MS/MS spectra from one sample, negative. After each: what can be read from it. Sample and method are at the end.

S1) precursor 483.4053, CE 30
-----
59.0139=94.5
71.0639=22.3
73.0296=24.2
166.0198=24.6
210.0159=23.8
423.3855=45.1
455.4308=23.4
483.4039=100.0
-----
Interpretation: Best ion formula, uncertain: C29H55O5-. (p = 0.65) The spectrum may be mixed. RT 220 s.
Assigned peaks: 483.4039: C29H55O5- precursor; 423.3855: C27H51O3- (loss of C2H4O2); 73.0296: C3H5O2-; 59.0139: C2H3O2-

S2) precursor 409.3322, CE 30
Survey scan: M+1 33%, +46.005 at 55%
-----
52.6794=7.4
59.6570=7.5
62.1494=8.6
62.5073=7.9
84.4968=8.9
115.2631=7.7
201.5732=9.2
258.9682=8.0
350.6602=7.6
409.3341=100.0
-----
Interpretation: Best ion formula, uncertain: C25H45O4-. A better scan would help confirm this. RT 220 s.

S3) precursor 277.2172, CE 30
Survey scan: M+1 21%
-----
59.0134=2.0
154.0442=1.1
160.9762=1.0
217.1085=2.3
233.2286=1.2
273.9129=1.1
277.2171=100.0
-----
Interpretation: Best ion formula, uncertain: C18H29O2-. RT 220 s.

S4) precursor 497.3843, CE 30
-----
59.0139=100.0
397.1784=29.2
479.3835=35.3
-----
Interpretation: Best ion formula, uncertain: C29H53O6-. Another ion of the same compound would help confirm this. (p = 0.87) The spectrum may be mixed. RT 221 s.
Assigned peaks: 59.0139: C2H3O2-

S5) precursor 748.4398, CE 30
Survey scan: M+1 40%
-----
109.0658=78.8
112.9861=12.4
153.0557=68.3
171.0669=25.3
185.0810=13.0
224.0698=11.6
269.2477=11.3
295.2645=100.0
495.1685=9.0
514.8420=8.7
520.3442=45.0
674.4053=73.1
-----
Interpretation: Best ion formula, uncertain: C37H67NO12P-. (p = 0.62). RT 221 s.
Assigned peaks: 674.4053: C34H61NO10P- (loss of C3H6O2); 295.2645: C19H35O2-; 269.2477: C17H33O2-; 224.0698: C7H15NO5P-; 185.0810: C9H13O4-; 171.0669: C8H11O4-; 153.0557: C8H9O3-; 109.0658: C7H9O-

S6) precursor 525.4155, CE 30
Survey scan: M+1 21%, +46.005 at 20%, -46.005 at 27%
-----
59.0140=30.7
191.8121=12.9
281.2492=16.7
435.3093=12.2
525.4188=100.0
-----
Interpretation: Best ion formula, uncertain: C31H57O6-. (p = 0.85). RT 221 s.
Assigned peaks: 525.4188: C31H57O6- precursor; 281.2492: C18H33O2-; 59.0140: C2H3O2-

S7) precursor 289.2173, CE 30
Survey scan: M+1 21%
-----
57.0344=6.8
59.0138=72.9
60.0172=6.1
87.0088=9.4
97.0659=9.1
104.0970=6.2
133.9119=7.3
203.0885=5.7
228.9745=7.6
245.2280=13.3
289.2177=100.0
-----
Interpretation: Best ion formula, uncertain: C19H29O2-. (p = 0.54). RT 221 s.
Assigned peaks: 289.2177: C19H29O2- precursor; 245.2280: C18H29- (loss of CO2); 97.0659: C6H9O- (loss of C13H20O); 59.0138: C2H3O2-; 57.0344: C3H5O-

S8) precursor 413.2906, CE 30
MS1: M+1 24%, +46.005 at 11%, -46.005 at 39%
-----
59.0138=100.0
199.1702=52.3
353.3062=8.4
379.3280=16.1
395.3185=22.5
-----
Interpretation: Best ion formula, uncertain: C23H41O6-. A better scan would help confirm this. (p = 0.88). RT 222 s.
Assigned peaks: 199.1702: C12H23O2-; 59.0138: C2H3O2-

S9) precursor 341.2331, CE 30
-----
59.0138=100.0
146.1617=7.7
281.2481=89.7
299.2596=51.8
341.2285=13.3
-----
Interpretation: Best ion formula, uncertain: C19H33O5-. A better scan would help confirm this. (p = 0.90) The spectrum may be mixed. RT 222 s.
Assigned peaks: 59.0138: C2H3O2-

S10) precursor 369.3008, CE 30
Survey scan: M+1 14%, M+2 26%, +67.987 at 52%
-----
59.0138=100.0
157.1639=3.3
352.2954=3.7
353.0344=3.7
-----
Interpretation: The ion is C22H41O4-. A better scan would help confirm this. (p = 0.97). RT 222 s.
Assigned peaks: 59.0138: C2H3O2-

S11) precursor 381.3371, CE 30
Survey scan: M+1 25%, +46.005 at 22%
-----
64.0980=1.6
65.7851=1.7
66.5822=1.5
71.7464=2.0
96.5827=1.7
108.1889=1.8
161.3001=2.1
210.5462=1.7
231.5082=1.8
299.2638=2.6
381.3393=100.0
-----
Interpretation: The ion is C24H45O3-. A better scan would help confirm this. RT 223 s.

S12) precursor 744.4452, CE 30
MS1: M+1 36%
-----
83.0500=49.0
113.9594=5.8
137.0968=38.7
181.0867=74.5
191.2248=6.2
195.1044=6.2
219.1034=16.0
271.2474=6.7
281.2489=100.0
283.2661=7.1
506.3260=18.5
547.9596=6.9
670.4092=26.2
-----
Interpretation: Best ion formula, uncertain: C38H67NO11P-. (p = 0.79). RT 223 s.
Assigned peaks: 670.4092: C35H61NO9P- (loss of C3H6O2); 506.3260: C25H49NO7P-; 281.2489: C18H33O2-; 219.1034: C13H15O3-; 181.0867: C10H13O3-; 137.0968: C9H13O-; 83.0500: C5H7O-

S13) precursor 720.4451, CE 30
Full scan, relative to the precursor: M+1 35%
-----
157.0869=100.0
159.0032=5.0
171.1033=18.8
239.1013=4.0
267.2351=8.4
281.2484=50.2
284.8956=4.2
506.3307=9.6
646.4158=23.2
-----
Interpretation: A weak lead: PC 26:2;O, C34H64NO9P, [M+CH3COO]-. (p = 0.53). RT 224 s.
Assigned peaks: 281.2484: C18H33O2-; 171.1033: C9H15O3-; 157.0869: C8H13O3-

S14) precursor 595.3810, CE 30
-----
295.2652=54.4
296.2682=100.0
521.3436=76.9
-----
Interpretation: The ion is C29H57NO9P-. What was isolated is the M+1 isotope of that ion. The spectrum may be mixed. RT 224 s.

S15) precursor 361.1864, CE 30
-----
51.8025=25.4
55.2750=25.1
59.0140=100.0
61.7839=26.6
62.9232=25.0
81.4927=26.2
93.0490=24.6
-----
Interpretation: The ion is C17H29O8-. Much of the strong signal is not assigned to this ion. The spectrum may be mixed. RT 224 s.

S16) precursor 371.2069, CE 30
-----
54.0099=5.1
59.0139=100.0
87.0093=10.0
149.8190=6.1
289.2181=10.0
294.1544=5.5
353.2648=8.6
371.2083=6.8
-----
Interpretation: Best ion formula, uncertain: C19H31O7-. (p = 0.62) The spectrum may be mixed. RT 224 s.
Assigned peaks: 371.2083: C19H31O7- precursor; 87.0093: C3H3O3-; 59.0139: C2H3O2-

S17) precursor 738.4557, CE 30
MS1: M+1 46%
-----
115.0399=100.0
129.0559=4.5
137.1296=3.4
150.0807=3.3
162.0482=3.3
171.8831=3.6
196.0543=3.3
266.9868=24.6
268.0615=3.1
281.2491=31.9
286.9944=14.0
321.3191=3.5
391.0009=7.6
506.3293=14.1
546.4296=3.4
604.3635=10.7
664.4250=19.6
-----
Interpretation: Best ion formula, uncertain: C36H69NO12P-. Another ion of the same compound would help confirm this. (p = 0.74). RT 224 s.
Assigned peaks: 604.3635: C30H55NO9P- (loss of C6H14O3); 281.2491: C18H33O2-; 129.0559: C6H9O3-; 115.0399: C5H7O3-

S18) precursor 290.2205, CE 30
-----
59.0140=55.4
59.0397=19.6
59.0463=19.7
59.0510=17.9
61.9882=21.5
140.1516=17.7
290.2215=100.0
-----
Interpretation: Best ion formula, uncertain: C19H29O2-. What was isolated is the M+1 isotope of that ion. RT 224 s.

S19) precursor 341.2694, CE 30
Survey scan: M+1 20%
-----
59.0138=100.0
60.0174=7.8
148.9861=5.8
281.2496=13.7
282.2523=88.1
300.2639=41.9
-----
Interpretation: The ion is C20H37O4-. Much of the strong signal is not assigned to this ion. RT 225 s.

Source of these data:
Organism or sample type: Caenorhabditis elegans
Instrument: Thermo Orbitrap ID-X Tribrid
Sample metadata: material: whole worms (day 1 adults); method: negative mode lipidomics, C18; time: day 1 adult; medium: NGM plates with OP50, 51 mM NaCl; genotype: osm-8(dr170) ptr-23(dr180) double mutant; sample source: C.Elegans tissue
Project: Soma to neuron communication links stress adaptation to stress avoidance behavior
